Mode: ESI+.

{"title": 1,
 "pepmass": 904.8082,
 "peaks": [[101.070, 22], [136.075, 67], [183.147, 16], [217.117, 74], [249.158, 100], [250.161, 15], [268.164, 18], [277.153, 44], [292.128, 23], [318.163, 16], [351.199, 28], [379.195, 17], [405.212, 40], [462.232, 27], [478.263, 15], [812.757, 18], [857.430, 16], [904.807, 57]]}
Unknown. RT = 4.5 min

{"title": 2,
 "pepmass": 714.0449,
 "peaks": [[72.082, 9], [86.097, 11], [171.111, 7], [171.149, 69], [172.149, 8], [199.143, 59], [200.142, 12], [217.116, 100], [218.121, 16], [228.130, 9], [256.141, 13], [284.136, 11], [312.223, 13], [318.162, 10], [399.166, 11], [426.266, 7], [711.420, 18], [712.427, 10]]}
Low-mass fragments fit 171.149 C9H19N2O+, 86.097 C5H12N+. RT = 4.2 min

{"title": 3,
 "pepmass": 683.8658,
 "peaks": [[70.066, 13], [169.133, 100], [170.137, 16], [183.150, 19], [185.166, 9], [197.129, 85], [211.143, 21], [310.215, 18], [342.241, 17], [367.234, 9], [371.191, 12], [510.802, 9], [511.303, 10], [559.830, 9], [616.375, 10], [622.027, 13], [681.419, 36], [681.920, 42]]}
Low-mass fragments fit 169.133 C9H17N2O+. RT = 4.8 min

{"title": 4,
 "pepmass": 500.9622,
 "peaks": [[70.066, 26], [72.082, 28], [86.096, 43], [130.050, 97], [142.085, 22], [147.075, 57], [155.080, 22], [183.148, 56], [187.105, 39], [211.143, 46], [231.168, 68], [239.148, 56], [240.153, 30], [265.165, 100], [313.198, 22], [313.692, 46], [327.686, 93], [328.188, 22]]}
Low-mass fragments fit 130.050 C5H8NO3+, 86.096 C5H12N+. Commonly read as 86.096 (leucine or isoleucine immonium), though other structures fit. RT = 4.5 min

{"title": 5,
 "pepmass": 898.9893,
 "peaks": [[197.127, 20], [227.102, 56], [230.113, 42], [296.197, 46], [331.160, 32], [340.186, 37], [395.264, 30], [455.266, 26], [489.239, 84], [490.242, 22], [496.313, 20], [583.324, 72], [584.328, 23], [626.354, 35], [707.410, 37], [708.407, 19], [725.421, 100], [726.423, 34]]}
Unassigned. RT = 5.0 min

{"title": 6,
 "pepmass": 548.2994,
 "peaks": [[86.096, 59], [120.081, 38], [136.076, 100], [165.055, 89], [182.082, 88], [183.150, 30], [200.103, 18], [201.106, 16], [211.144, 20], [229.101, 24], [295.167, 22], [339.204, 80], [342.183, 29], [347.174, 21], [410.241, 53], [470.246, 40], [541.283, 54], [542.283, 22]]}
Low-mass fragments fit 120.081 C8H10N+, 86.096 C5H12N+. Commonly read as 120.081 (phenylalanine immonium), 86.096 (leucine or isoleucine immonium), though other structures fit. RT = 5.0 min

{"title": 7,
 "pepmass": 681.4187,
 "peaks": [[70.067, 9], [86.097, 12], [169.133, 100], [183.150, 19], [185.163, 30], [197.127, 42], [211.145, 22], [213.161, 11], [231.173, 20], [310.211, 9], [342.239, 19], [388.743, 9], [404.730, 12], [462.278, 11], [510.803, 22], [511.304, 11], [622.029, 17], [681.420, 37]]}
Tentative composition C33H57N6O9+. (p = 0.58). RT = 4.8 min.
Peaks: m/z 86.097 C5H12N+; m/z 169.133 C9H17N2O+; m/z 183.150 C10H19N2O+; m/z 197.127 C10H17N2O2+; m/z 211.145 C11H19N2O2+; m/z 231.173 C14H21N3+•; m/z 342.239 C17H32N3O4+; m/z 462.278 C19H38N6O7+•; m/z 681.420 C33H57N6O9+ precursor

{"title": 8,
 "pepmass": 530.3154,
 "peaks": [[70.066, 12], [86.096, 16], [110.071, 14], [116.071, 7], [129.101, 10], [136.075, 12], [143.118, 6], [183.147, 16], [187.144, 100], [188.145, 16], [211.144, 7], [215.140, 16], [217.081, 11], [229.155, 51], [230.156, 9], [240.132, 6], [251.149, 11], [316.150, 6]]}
Low-mass fragments fit 143.118 C7H15N2O+, 136.075 C8H10NO+, 116.071 C5H10NO2+, 110.071 C5H8N3+. RT = 4.7 min

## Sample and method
Source given for the study: food fermentation metagenome
Instrument: maXis
Preparation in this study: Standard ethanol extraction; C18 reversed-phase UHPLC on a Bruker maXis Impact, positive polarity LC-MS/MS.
Food category: Cheese_sheep_hard
Extract: ethanol
Method: C18 RP-UHPLC, positive, maXis Impact
Material: gouda cheese
Data set: GFOP - Food - Plate7 cheese
Keywords: Global FoodOmics Food cheese untargeted
